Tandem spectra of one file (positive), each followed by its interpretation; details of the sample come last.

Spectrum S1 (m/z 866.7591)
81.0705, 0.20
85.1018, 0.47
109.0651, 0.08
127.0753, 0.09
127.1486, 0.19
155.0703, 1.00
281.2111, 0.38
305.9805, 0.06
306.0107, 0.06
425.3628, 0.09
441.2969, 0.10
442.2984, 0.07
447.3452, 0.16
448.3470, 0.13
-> Low-mass fragments fit 127.1486 C9H19+, 109.0651 C7H9O+, 85.1018 C6H13+, 81.0705 C6H9+. RT = 7.4 min

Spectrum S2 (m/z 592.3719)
85.1016, 0.16 "C6H13+"
89.0602, 1.00 "C4H9O2+"
133.0859, 0.62 "C6H13O3+"
177.1118, 0.17 "C8H17O4+"
184.8886, 0.05
221.1381, 0.05 "C10H21O5+"
257.2461, 0.06
301.2722, 0.10
305.9559, 0.05
305.9942, 0.11
306.0259, 0.09
327.2018, 0.13 "C14H31O8+"
495.3889, 0.62 "C26H55O8+ (H3NO3S lost)"
512.4132, 0.21
-> [M+NH4]+ of C26H54O11S; a weak lead is CCCCCCCCCCCCOCCOCCOCCOCCOCCOCCOCCOS(=O)(=O)O or something close to it. Class: Organic sulfuric acids and derivatives. RT = 7.8 min.
Structure candidates for C26H54O11S [M+NH4]+, most likely first: CCCCCCCCCCCCOCCOCCOCCOCCOCCOCCOCCOS(=O)(=O)O, p=56%; something else, p=44%

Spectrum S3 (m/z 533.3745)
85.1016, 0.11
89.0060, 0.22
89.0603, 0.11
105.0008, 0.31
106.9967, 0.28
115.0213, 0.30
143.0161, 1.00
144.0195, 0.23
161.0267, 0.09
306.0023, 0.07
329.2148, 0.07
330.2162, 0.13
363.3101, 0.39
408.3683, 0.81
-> Low-mass fragments fit 89.0603 C4H9O2+, 85.1016 C6H13+. RT = 7.2 min

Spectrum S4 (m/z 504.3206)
80.9482, 0.05
85.1016, 0.08 "C6H13+"
89.0602, 0.79 "C4H9O2+"
97.1016, 0.05 "C7H13+"
133.0859, 0.42 "C6H13O3+"
151.0962, 0.04 "C6H15O4+"
177.1121, 0.12 "C8H17O4+"
239.1494, 0.21 "C10H23O6+"
407.3366, 1.00 "C22H47O6+ (H3NO3S lost)"
407.3873, 0.08
424.3650, 0.04
-> [M+NH4]+ of C22H46O9S; probably C12-alkyl-5-ethoxy-sulfate, CCCCCCCCCCCCOCCOCCOCCOCCOCCOS(=O)(=O)O or a near isomer. Class: Organic sulfuric acids and derivatives. RT = 7.6 min.
Structure candidates for C22H46O9S [M+NH4]+, most likely first: C12-alkyl-5-ethoxy-sulfate, CCCCCCCCCCCCOCCOCCOCCOCCOCCOS(=O)(=O)O, p=73%; something else, p=27%

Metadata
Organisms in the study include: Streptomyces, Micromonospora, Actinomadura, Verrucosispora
Acquired on: Q Exactive
Preparation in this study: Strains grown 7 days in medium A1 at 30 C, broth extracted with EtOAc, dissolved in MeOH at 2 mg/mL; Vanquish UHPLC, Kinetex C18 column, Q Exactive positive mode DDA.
Time: 7 days
Extract: ethyl acetate
Strain: PTE-079
Method: Q Exactive, C18, positive mode
Medium: medium A1
Material: bacterial culture crude extract
Title: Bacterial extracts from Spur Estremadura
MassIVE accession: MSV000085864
